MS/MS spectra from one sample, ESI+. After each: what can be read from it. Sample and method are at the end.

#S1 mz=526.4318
57.0707 7 C4H9+
69.0707 6 C5H9+
71.0861 6 C5H11+
83.0861 5 C6H11+
89.0602 100
109.1017 6 C8H13+
133.0858 68
177.1126 10
211.0933 7
212.0974 5
Interpretation: [M+NH4]+ of C27H56O8; a weak lead is CCCCCCCCCCCCCOCCOCCOCCOCCOCCOCCOCCO or something close to it. Likely class: Organooxygen compounds. (p = 0.52). Observed at 1468 s.
Candidates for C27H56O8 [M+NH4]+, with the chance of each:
CCCCCCCCCCCCCOCCOCCOCCOCCOCCOCCOCCO, p=44%
CC(C)CCCCCCCCCCOCCOCCOCCOCCOCCOCCOCCO, p=4%
none of these, p=52%

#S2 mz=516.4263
81.0703 20 C6H9+
95.0861 31 C7H11+
109.1014 90 C8H13+
155.1066 22 C9H15O2+
173.1174 45 C9H17O3+
229.1432 71 C12H21O4+
327.2889 100
328.2924 22
467.3727 26
481.3904 20 C29H53O5+ loss of H2O + NH3
Interpretation: Ion formula C29H58NO6+; adduct and structure open. Likely class: Glycerolipids. (p = 1.00). Observed at 1464 s.

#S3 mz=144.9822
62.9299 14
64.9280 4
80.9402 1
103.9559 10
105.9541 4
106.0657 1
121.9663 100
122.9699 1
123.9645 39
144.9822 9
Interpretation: Likely inorganic or metal-containing ion. (p = 0.80). Observed at 1477 s.

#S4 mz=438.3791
57.0706 8 C4H9+
71.0863 12 C5H11+
81.0706 15 C6H9+
89.0603 100
95.0859 13 C7H11+
109.1015 9 C8H13+
133.0861 67
151.0967 9 C6H15O4+
195.1220 8
239.1490 19 C10H23O6+
Interpretation: Likely formula C23H48O6 ([M+NH4]+, ion C23H52NO6+). Likely class: Organooxygen compounds. (p = 0.86). Observed at 1477 s.
Candidates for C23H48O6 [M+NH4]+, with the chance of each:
2-[2-[2-[2-(2-tridecoxyethoxy)ethoxy]ethoxy]ethoxy]ethanol, CCCCCCCCCCCCCOCCOCCOCCOCCOCCO, p=13%
CCCCCCCCCCCC(C)OCCOCCOCCOCCOCCO (in silico), p=8%
CCCCCCCC(CCCCC)OCCOCCOCCOCCOCCO, p=3%
none of these, p=76%

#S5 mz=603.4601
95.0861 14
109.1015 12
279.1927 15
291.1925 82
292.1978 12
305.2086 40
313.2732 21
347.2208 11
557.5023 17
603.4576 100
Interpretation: Tentative composition C35H64NaO6+. Observed at 1435 s.

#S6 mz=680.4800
57.0708 6 C4H9+
95.0860 8 C7H11+
101.0712 7
109.1014 9 C8H13+
439.2030 22 C26H32O4P+
495.2658 100 C30H40O4P+
496.2695 33
551.3280 40
552.3301 15
607.3937 6 C38H56O4P+ loss of C4H11N
Interpretation: [M+NH4]+ of C42H63O4P; a weak lead is Tris(2,4-di-tert-butylphenyl)phosphate, CC(C)(C)c1ccc(OP(=O)(Oc2ccc(C(C)(C)C)cc2C(C)(C)C)Oc2ccc(C(C)(C)C)cc2C(C)(C)C)c(C(C)(C)C)c1 or something close to it. (p = 0.55). Observed at 1437 s.
Candidates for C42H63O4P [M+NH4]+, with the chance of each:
Tris(2,4-di-tert-butylphenyl)phosphate, CC(C)(C)c1ccc(OP(=O)(Oc2ccc(C(C)(C)C)cc2C(C)(C)C)Oc2ccc(C(C)(C)C)cc2C(C)(C)C)c(C(C)(C)C)c1, p=10%
tris(3,5-ditert-butylphenyl) phosphate, CC(C)(C)c1cc(OP(=O)(Oc2cc(C(C)(C)C)cc(C(C)(C)C)c2)Oc2cc(C(C)(C)C)cc(C(C)(C)C)c2)cc(C(C)(C)C)c1, p=3%
none of these, p=87%

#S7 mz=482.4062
67.0549 19 C5H7+
71.0863 14 C5H11+
81.0704 14 C6H9+
83.0861 16 C6H11+
89.0602 100
95.0859 28 C7H11+
109.1016 54 C8H13+
133.0860 61
154.1231 14 C9H16NO+
177.1128 14
Interpretation: Likely formula C25H52O7 ([M+NH4]+, ion C25H56NO7+). This scan alone may not settle the call. (p = 0.81). Observed at 1464 s.
Candidates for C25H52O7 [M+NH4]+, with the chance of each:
CCCCCCCCCCCCCOCCOCCOCCOCCOCCOCCO, p=17%
CCCCCCCCCCCC(C)OCCOCCOCCOCCOCCOCCO (in silico), p=10%
CC(C)CCCCCCCCCCOCCOCCOCCOCCOCCOCCO, p=3%
none of these, p=70%

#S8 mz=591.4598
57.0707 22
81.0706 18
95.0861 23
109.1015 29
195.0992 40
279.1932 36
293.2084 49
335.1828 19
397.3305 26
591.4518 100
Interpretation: Low-mass fragments fit 109.1015 C8H13+, 95.0861 C7H11+. No formula scored well. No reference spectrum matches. Observed at 1472 s.

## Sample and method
Sample origin: Streptomyces nojiriensis
Acquired on: Q Exactive HF
Study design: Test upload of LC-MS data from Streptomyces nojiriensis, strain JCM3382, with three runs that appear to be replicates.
Run details: strain: JCM3382
Study: Test upload 20210730 test Data set
Tags: none
